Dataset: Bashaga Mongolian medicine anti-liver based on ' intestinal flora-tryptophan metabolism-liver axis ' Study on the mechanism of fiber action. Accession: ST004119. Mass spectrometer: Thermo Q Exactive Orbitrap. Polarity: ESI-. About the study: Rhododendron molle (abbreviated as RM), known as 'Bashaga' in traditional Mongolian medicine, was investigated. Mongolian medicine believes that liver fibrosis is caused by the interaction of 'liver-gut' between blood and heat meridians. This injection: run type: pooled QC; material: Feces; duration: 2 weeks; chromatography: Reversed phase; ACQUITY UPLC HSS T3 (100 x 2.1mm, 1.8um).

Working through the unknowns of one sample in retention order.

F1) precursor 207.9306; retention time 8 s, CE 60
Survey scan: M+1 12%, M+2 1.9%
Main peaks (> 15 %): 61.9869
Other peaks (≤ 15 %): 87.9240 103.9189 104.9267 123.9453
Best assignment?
Reads as inorganic or metal-containing ion.

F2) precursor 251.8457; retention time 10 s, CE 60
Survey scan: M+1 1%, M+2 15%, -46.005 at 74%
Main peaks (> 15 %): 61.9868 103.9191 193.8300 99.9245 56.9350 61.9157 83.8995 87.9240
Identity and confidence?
Reads as inorganic or metal-containing ion.

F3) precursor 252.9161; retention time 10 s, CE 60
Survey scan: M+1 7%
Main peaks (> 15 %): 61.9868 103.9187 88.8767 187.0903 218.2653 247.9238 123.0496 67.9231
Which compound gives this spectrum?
Reads as inorganic or metal-containing ion.
